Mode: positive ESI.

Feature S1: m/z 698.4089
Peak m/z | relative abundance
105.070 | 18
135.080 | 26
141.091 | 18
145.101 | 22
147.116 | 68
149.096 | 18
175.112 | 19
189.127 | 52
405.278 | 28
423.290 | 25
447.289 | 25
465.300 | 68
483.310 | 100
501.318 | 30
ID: The ion is C36H60NO12+. It comes off at 199 s.

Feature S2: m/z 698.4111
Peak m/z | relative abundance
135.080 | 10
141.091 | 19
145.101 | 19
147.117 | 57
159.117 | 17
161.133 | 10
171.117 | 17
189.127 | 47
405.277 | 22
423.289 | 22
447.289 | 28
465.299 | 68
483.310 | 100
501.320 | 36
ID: The ion is C36H60NO12+. It comes off at 200 s.

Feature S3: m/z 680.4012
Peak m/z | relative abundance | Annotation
105.070 | 33 | C8H9+
107.086 | 54 | C8H11+
135.080 | 38 | C9H11O+
145.101 | 37 | C11H13+
147.117 | 74 | C11H15+
149.096 | 100 | C10H13O+
159.117 | 37 | C12H15+
163.112 | 31 | C11H15O+
171.117 | 33 | C13H15+
175.111 | 33 | C12H15O+
189.127 | 77 | C13H17O+
447.291 | 40 | 
465.301 | 38 | 
483.311 | 35 | C30H43O5+ (loss of C6H15NO6)
ID: Likely formula C36H54O11 ([M+NH4]+, ion C36H58NO11+). Class: Steroids and steroid derivatives. (p = 0.79). It comes off at 200 s.

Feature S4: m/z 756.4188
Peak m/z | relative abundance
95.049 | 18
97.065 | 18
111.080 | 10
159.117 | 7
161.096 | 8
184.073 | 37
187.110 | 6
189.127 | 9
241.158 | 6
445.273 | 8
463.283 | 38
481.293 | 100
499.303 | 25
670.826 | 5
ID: By mass alone: 159.117 C12H15+, 111.080 C7H11O+, 97.065 C6H9O+, 95.049 C6H7O+. No formula scored well. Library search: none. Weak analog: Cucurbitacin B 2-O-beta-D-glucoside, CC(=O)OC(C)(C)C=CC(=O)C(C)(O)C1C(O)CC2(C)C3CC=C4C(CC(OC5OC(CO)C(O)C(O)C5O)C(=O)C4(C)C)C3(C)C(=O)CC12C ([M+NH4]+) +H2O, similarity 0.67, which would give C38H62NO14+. It comes off at 202 s.

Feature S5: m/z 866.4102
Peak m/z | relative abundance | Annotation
111.080 | 62 | C7H11O+
123.081 | 15 | C8H11O+
137.096 | 12 | C9H13O+
139.075 | 25 | C8H11O2+
145.061 | 13 | C5H9N2O3+
165.091 | 18 | C10H13O2+
183.116 | 17 | C14H15+
315.195 | 11 | C20H27O3+
323.200 | 13 | 
341.209 | 15 | C14H33N2O5S+
369.207 | 29 | 
387.216 | 31 | 
481.294 | 51 | 
499.305 | 100 | 
ID: Ion formula probably C42H64N3O14S+. (p = 0.61). It comes off at 202 s.
Ranked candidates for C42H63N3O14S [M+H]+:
CC(=O)OC(C)(C)C(CC(=O)C(C)(O)C1C(O)CC2(C)C3CC=C4C(CC(O)C(=O)C4(C)C)C3(C)C(=O)CC12C)SCC(NC(=O)CCC(N)C(=O)O)C(=O)NCC(=O)O (in silico) 0.15
something else 0.85

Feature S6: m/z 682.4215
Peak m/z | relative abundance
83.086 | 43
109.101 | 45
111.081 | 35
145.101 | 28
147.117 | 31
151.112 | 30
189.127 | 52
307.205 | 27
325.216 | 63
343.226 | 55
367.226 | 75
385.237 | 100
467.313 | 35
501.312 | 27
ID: By mass alone: 151.112 C10H15O+, 147.117 C11H15+, 145.101 C11H13+, 111.081 C7H11O+, 109.101 C8H13+, 83.086 C6H11+. Tentative formulas, best first: C40H61NO6P+ (score 0.11, explains 100%). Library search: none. It comes off at 202 s.

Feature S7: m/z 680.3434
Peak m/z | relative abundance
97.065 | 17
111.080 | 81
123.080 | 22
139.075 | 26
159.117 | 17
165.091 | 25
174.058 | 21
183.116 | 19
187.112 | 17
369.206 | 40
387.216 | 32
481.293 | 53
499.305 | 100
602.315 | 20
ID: By mass alone: 159.117 C12H15+, 123.080 C8H11O+, 111.080 C7H11O+, 97.065 C6H9O+. No formula scored well. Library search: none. It comes off at 205 s.

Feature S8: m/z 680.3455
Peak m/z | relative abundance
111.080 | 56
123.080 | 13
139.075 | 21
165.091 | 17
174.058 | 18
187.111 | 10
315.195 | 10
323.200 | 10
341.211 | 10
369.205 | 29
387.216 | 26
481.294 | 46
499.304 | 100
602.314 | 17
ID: By mass alone: 123.080 C8H11O+, 111.080 C7H11O+. Tentative formulas, best first: C35H54NO10S+ (score 0.10, explains 100%). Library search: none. It comes off at 205 s.

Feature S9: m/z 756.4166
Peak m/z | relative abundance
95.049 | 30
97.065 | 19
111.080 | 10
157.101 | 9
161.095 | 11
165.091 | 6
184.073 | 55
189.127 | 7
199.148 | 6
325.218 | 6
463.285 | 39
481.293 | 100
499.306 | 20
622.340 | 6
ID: By mass alone: 157.101 C12H13+, 111.080 C7H11O+, 97.065 C6H9O+, 95.049 C6H7O+. No formula scored well. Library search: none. It comes off at 206 s.

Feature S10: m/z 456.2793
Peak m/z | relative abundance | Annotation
85.028 | 100 | C4H5O2+
97.028 | 67 | C5H5O2+
109.028 | 12 | C6H5O2+
115.039 | 41 | C5H7O3+
127.039 | 47 | C6H7O3+
133.049 | 43 | C5H9O4+
145.049 | 63 | C6H9O4+
163.060 | 11 | C6H11O5+
241.070 | 11 | C11H13O6+
259.081 | 6 | 
ID: Tentatively CCCCCCCCOC1OC(COC2OC(C)C(O)C(O)C2O)C(O)C(O)C1O or a related isomer (C20H38O10, [M+NH4]+). (p = 0.52). It comes off at 207 s.

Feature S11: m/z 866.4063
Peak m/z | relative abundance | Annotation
97.065 | 10 | C6H9O+
111.080 | 69 | C7H11O+
123.080 | 22 | C8H11O+
135.080 | 9 | C9H11O+
137.096 | 10 | C9H13O+
139.075 | 25 | C8H11O2+
145.060 | 26 | C5H9N2O3+
165.091 | 24 | C10H13O2+
177.033 | 21 | 
179.048 | 10 | C5H11N2O3S+
369.205 | 35 | 
387.216 | 23 | 
481.293 | 81 | 
499.304 | 100 | 
ID: Ion formula probably C42H64N3O14S+. (p = 0.61). It comes off at 208 s.
Ranked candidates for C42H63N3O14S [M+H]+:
CC(=O)OC(C)(C)C(CC(=O)C(C)(O)C1C(O)CC2(C)C3CC=C4C(CC(O)C(=O)C4(C)C)C3(C)C(=O)CC12C)SCC(NC(=O)CCC(N)C(=O)O)C(=O)NCC(=O)O (in silico) 0.15
something else 0.85

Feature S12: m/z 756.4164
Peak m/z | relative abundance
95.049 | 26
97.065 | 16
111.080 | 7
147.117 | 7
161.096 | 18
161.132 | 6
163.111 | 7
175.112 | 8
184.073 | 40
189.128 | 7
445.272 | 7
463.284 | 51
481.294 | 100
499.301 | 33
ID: By mass alone: 161.132 C12H17+, 147.117 C11H15+, 97.065 C6H9O+, 95.049 C6H7O+. No formula scored well. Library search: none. It comes off at 211 s.

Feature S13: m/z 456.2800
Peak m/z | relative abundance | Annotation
85.028 | 100 | C4H5O2+
97.028 | 66 | C5H5O2+
109.028 | 5 | C6H5O2+
115.039 | 33 | C5H7O3+
127.039 | 47 | C6H7O3+
133.049 | 33 | C5H9O4+
145.049 | 70 | C6H9O4+
163.060 | 7 | C6H11O5+
223.060 | 4 | C11H11O5+
241.070 | 4 | C11H13O6+
ID: Tentatively CCCCCCCCOC1OC(COC2OC(C)C(O)C(O)C2O)C(O)C(O)C1O or a related isomer (C20H38O10, [M+NH4]+). Class: Fatty Acyls. (p = 0.52). It comes off at 212 s.

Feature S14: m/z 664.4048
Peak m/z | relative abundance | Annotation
81.070 | 15 | C6H9+
95.049 | 13 | C6H7O+
107.085 | 18 | C8H11+
109.065 | 38 | C7H9O+
109.101 | 100 | C8H13+
123.117 | 28 | C9H15+
145.101 | 13 | C11H13+
147.116 | 41 | C11H15+
151.111 | 99 | C10H15O+
159.116 | 13 | C12H15+
189.127 | 39 | C13H17O+
409.270 | 12 | 
449.304 | 22 | 
467.315 | 60 | C30H43O4+ (loss of C6H15NO6)
ID: Likely formula C36H54O10 ([M+NH4]+, ion C36H58NO10+). (p = 0.88). It comes off at 214 s.

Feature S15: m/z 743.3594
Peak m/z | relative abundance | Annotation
351.141 | 25 | C16H24NaO7+
683.339 | 100 | C36H52NaO11+ (loss of C2H4O2)
743.359 | 53 | precursor
ID: [M+Na]+ of C38H56O13; probably Cucurbitacin B 2-O-beta-D-glucoside, CC(=O)OC(C)(C)C=CC(=O)C(C)(O)C1C(O)CC2(C)C3CC=C4C(CC(OC5OC(CO)C(O)C(O)C5O)C(=O)C4(C)C)C3(C)C(=O)CC12C or a near isomer. Class: Steroids and steroid derivatives. (p = 0.73). It comes off at 216 s.
Ranked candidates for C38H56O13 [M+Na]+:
Cucurbitacin B 2-O-beta-D-glucoside, CC(=O)OC(C)(C)C=CC(=O)C(C)(O)C1C(O)CC2(C)C3CC=C4C(CC(OC5OC(CO)C(O)C(O)C5O)C(=O)C4(C)C)C3(C)C(=O)CC12C 0.20
CC(=O)OC(C)(C)C=CC(=O)C(C)(O)C1C(OC2OC(CO)C(O)C(O)C2O)CC2(C)C3CC=C4C(CC(O)C(=O)C4(C)C)C3(C)C(=O)CC12C 0.03
something else 0.77

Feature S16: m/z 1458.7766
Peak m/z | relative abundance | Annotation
95.049 | 15 | C6H7O+
97.065 | 11 | C6H9O+
111.080 | 9 | C7H11O+
159.117 | 6 | C12H15+
161.096 | 13 | C11H13O+
175.111 | 7 | C12H15O+
189.127 | 11 | C13H17O+
231.101 | 6 | C14H15O3+
325.215 | 6 | C22H29O2+
421.273 | 6 | C28H37O3+
445.273 | 7 | C30H37O3+
463.283 | 37 | C30H39O4+
481.294 | 100 | C30H41O5+
499.304 | 51 | C30H43O6+
ID: Tentatively Cucurbitacin B 2-O-beta-D-glucoside, CC(=O)OC(C)(C)C=CC(=O)C(C)(O)C1C(O)CC2(C)C3CC=C4C(CC(OC5OC(CO)C(O)C(O)C5O)C(=O)C4(C)C)C3(C)C(=O)CC12C or a related isomer (C38H56O13, [2M+NH4]+). Class: Steroids and steroid derivatives. This ion alone may not settle the call. (p = 0.69). It comes off at 223 s.

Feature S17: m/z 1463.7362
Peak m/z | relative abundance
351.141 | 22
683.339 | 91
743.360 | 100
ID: Ion formula probably C76H112NaO26+. Much of the strong signal is not assigned to this ion. It comes off at 223 s.

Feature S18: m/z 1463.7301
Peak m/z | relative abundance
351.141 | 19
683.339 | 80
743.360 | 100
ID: Ion formula probably C76H112NaO26+. Much of the strong signal is not assigned to this ion. It comes off at 224 s.

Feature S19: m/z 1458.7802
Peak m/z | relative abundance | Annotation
95.049 | 4 | C6H7O+
97.065 | 6 | C6H9O+
161.096 | 5 | C11H13O+
189.127 | 5 | C13H17O+
199.148 | 5 | C15H19+
325.216 | 4 | C22H29O2+
463.283 | 28 | C30H39O4+
481.294 | 100 | C30H41O5+
499.304 | 43 | C30H43O6+
938.259 | 4 | 
ID: [2M+NH4]+ of C38H56O13; probably Cucurbitacin B 2-O-beta-D-glucoside, CC(=O)OC(C)(C)C=CC(=O)C(C)(O)C1C(O)CC2(C)C3CC=C4C(CC(OC5OC(CO)C(O)C(O)C5O)C(=O)C4(C)C)C3(C)C(=O)CC12C or a near isomer. Class: Steroids and steroid derivatives. This ion alone may not settle the call. (p = 0.72). It comes off at 224 s.

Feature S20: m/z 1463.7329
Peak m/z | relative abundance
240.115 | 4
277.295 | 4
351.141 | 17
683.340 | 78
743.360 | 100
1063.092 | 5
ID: Ion formula probably C76H112NaO26+. Much of the strong signal is not assigned to this ion. It comes off at 225 s.

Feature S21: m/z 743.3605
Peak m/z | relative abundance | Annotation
351.140 | 30 | C16H24NaO7+
683.340 | 100 | C36H52NaO11+ (loss of C2H4O2)
743.361 | 52 | precursor
ID: [M+Na]+ of C38H56O13; probably Cucurbitacin B 2-O-beta-D-glucoside, CC(=O)OC(C)(C)C=CC(=O)C(C)(O)C1C(O)CC2(C)C3CC=C4C(CC(OC5OC(CO)C(O)C(O)C5O)C(=O)C4(C)C)C3(C)C(=O)CC12C or a near isomer. Class: Steroids and steroid derivatives. (p = 0.79). It comes off at 227 s.
Ranked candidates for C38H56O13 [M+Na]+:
Cucurbitacin B 2-O-beta-D-glucoside, CC(=O)OC(C)(C)C=CC(=O)C(C)(O)C1C(O)CC2(C)C3CC=C4C(CC(OC5OC(CO)C(O)C(O)C5O)C(=O)C4(C)C)C3(C)C(=O)CC12C 0.16
CC(=O)OC1CC2(C)C3CC=C4C(CC(OC5OC(CO)C(O)C(O)C5O)C(=O)C4(C)C)C3(C)C(=O)CC2(C)C1C(C)(O)C(=O)C=CC(C)(C)O (in silico) 0.03
something else 0.81

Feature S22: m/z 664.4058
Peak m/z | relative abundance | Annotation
107.086 | 15 | C8H11+
109.101 | 47 | C8H13+
147.117 | 17 | C11H15+
189.127 | 31 | C13H17O+
259.168 | 14 | C17H23O2+
325.215 | 33 | C22H29O2+
343.225 | 14 | C22H31O3+
367.226 | 15 | C24H31O3+
385.236 | 23 | C24H33O4+
407.293 | 20 | C28H39O2+
423.287 | 16 | C28H39O3+
425.305 | 21 | C28H41O3+
449.304 | 35 | 
467.315 | 100 | C30H43O4+ (loss of C6H15NO6)
ID: Likely formula C36H54O10 ([M+NH4]+, ion C36H58NO10+). (p = 0.89). It comes off at 244 s.
Ranked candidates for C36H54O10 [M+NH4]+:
CC(C)=CC1CC(C)(O)C2C(CC3(C)C4CC=C5C(CC(OC6OC(CO)C(O)C(O)C6O)C(=O)C5(C)C)C4(C)C(=O)CC23C)O1 (in silico) 0.12
something else 0.88

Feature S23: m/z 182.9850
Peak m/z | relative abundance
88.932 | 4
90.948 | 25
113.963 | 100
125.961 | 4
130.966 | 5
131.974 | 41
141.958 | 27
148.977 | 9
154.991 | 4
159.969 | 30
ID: Likely inorganic or metal-containing ion. (p = 0.80). It comes off at 279 s.

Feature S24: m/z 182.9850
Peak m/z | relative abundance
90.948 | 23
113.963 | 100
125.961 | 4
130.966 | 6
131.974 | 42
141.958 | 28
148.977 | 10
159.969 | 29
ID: Reads as iron adduct ion (FeC5H7N2O2+). (p = 0.91). It comes off at 284 s.

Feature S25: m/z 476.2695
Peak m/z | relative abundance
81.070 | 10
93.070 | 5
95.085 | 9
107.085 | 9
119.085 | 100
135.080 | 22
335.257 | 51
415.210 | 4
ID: By mass alone: 119.085 C9H11+, 107.085 C8H11+, 95.085 C7H11+, 93.070 C7H9+, 81.070 C6H9+. No formula scored well. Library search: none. It comes off at 289 s.

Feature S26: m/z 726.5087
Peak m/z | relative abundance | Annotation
79.054 | 17 | C6H7+
81.070 | 33 | C6H9+
83.086 | 5 | C6H11+
91.054 | 6 | C7H7+
93.070 | 28 | C7H9+
95.085 | 28 | C7H11+
105.070 | 6 | C8H9+
107.085 | 12 | C8H11+
109.101 | 14 | C8H13+
119.085 | 5 | C9H11+
121.101 | 15 | C9H13+
135.116 | 5 | C10H15+
159.116 | 4 | C12H15+
597.486 | 100 | 
ID: Tentatively CCC=CCC=CCC=CCCCCCCCC(=O)OC(COC(=O)CCCCCCCC=CCC=CCCCCC)COP(=O)(O)OC or a related isomer (C40H69O8P, [M+NH4]+). Class: Glycerophospholipids. (p = 0.65). It comes off at 289 s.
Ranked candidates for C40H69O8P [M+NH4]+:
CCC=CCC=CCC=CCCCCCCCC(=O)OC(COC(=O)CCCCCCCC=CCC=CCCCCC)COP(=O)(O)OC 0.65
CCC=CCC=CCC=CCCCCCCCCCC(=O)OC(COC(=O)CCCCCCCC=CCC=CCCC)COP(=O)(O)OC 0.04
something else 0.31

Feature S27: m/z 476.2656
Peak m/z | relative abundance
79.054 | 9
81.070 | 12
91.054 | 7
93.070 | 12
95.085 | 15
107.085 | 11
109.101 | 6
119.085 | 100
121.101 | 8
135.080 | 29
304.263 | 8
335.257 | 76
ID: By mass alone: 121.101 C9H13+, 119.085 C9H11+, 109.101 C8H13+, 107.085 C8H11+, 95.085 C7H11+, 93.070 C7H9+, 91.054 C7H7+, 81.070 C6H9+, 79.054 C6H7+. Tentative formulas, best first: C26H38NO7+ (score 0.25, explains 96%). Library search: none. It comes off at 291 s.

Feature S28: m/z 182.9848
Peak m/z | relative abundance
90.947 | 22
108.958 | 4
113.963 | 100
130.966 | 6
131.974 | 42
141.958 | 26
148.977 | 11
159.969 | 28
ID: Reads as iron adduct ion (FeC5H7N2O2+). (p = 0.91). It comes off at 292 s.

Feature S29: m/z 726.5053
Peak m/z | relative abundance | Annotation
79.054 | 14 | C6H7+
81.070 | 29 | C6H9+
91.054 | 4 | C7H7+
93.070 | 27 | C7H9+
95.085 | 30 | C7H11+
107.085 | 12 | C8H11+
109.101 | 7 | C8H13+
119.085 | 5 | C9H11+
121.101 | 6 | C9H13+
133.102 | 9 | C10H13+
135.117 | 5 | C10H15+
169.026 | 11 | C4H10O5P+
597.398 | 6 | 
597.487 | 100 | 
ID: Tentatively CCC=CCC=CCC=CCCCCCCCC(=O)OC(COC(=O)CCCCCCCC=CCC=CCCCCC)COP(=O)(O)OC or a related isomer (C40H69O8P, [M+NH4]+). Class: Glycerophospholipids. (p = 0.65). It comes off at 292 s.
Ranked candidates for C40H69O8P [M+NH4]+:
CCC=CCC=CCC=CCCCCCCCC(=O)OC(COC(=O)CCCCCCCC=CCC=CCCCCC)COP(=O)(O)OC 0.65
CCC=CCC=CCC=CCCCCCCCCCC(=O)OC(COC(=O)CCCCCCCC=CCC=CCCC)COP(=O)(O)OC 0.04
something else 0.31

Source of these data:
Sample origin: Cucumis melo and Bacillus subtilis
Instrument: Q Exactive
Preparation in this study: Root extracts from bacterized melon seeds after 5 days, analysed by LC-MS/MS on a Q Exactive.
Setting: root position: mitad
Genotype: fen knockout
Time: 5 days
Material: seed root
Strain: FZB42
Dataset: Bacterized roots 3
